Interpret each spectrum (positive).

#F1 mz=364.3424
# over 60%
89.060
# 25 to 60%
151.097 [C6H15O4+] 133.086
# 5 to 25%
85.101 [C6H13+] 347.316 [C20H43O4+ (loss of NH3)] 107.070 [C4H11O3+]
# up to 5%
97.101 83.086 111.117 95.086 285.278 81.070 99.117
Tentatively 2-[2-(2-tetradecoxyethoxy)ethoxy]ethanol, CCCCCCCCCCCCCCOCCOCCOCCO or a related isomer (C20H42O4, [M+NH4]+). Likely class: Organooxygen compounds. (p = 0.61). RT = 5.7 min.
Structure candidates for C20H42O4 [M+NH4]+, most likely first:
  2-[2-(2-tetradecoxyethoxy)ethoxy]ethanol, CCCCCCCCCCCCCCOCCOCCOCCO: 0.61
  not listed: 0.39

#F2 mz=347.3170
# over 60%
89.060
# 5 to 25%
151.097 [C6H15O4+] 85.101 [C6H13+] 133.086 81.070 [C6H9+] 174.057 149.846
[M+H]+ of C20H42O4; probably 2-[2-(2-tetradecoxyethoxy)ethoxy]ethanol, CCCCCCCCCCCCCCOCCOCCOCCO or a near isomer. Likely class: Organooxygen compounds. (p = 0.72). RT = 5.7 min.
Structure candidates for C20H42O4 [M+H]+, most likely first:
  2-[2-(2-tetradecoxyethoxy)ethoxy]ethanol, CCCCCCCCCCCCCCOCCOCCOCCO: 0.72
  not listed: 0.28

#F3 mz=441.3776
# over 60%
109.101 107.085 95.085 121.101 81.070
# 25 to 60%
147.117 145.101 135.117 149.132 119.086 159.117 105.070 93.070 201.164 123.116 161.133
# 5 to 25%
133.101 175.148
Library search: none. Formula candidates: C27H53O2S+ 0.11. Low-mass fragments fit 161.133 C12H17+, 159.117 C12H15+, 149.132 C11H17+, 147.117 C11H15+, 145.101 C11H13+, 135.117 C10H15+, 133.101 C10H13+, 123.116 C9H15+, 121.101 C9H13+, 119.086 C9H11+, 109.101 C8H13+, 107.085 C8H11+, 105.070 C8H9+, 95.085 C7H11+, 93.070 C7H9+, 81.070 C6H9+. RT = 5.7 min

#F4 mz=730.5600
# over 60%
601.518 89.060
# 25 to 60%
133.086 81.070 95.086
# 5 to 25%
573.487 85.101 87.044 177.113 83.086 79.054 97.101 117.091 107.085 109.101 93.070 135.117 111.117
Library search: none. Formula: undetermined. Neutral losses: C5H7NO3 to 601.518. Low-mass fragments fit 135.117 C10H15+, 117.091 C6H13O2+, 111.117 C8H15+, 109.101 C8H13+, 107.085 C8H11+, 97.101 C7H13+, 95.086 C7H11+, 93.070 C7H9+, 89.060 C4H9O2+, 87.044 C4H7O2+, 85.101 C6H13+, 83.086 C6H11+, 81.070 C6H9+, 79.054 C6H7+. RT = 5.8 min

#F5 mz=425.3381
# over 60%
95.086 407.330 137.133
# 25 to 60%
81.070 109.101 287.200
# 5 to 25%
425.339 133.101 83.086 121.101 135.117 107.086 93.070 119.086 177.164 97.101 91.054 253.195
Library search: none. Formula candidates: C27H46NaO2+ 0.08. Low-mass fragments fit 137.133 C10H17+, 135.117 C10H15+, 133.101 C10H13+, 121.101 C9H13+, 119.086 C9H11+, 109.101 C8H13+, 107.086 C8H11+, 97.101 C7H13+, 95.086 C7H11+, 93.070 C7H9+, 91.054 C7H7+, 83.086 C6H11+, 81.070 C6H9+. RT = 5.8 min

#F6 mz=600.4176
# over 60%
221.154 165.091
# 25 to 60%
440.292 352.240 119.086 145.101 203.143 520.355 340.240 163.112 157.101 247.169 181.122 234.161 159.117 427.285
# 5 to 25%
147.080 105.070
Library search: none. Formula candidates: C36H59NO4P+ 0.21. Low-mass fragments fit 159.117 C12H15+, 157.101 C12H13+, 145.101 C11H13+, 119.086 C9H11+, 105.070 C8H9+. RT = 5.8 min

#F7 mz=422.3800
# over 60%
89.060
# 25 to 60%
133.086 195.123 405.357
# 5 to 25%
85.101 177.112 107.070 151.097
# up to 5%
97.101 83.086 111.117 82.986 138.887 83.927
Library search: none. Formula: undetermined. Low-mass fragments fit 107.070 C4H11O3+, 89.060 C4H9O2+, 85.101 C6H13+. RT = 5.8 min

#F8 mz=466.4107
# over 60%
89.060 133.086
# 5 to 25%
239.149 [C10H23O6+] 449.383 [C25H53O6+ (loss of NH3)] 177.112 85.101 [C6H13+] 97.101 [C7H13+]
# up to 5%
113.121 107.071 105.995
Tentatively CCCCCCCCCCCCCCCOCCOCCOCCOCCOCCO or a related isomer (C25H52O6, [M+NH4]+). (p = 0.53). RT = 5.8 min.
Structure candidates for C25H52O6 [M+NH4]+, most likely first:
  CCCCCCCCCCCCCCCOCCOCCOCCOCCOCCO: 0.53
  not listed: 0.47

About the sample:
Sample origin: Cucumis melo
Acquired on: Q Exactive
Time: 5 days
Material: root, start section
Dataset: bacterized roots
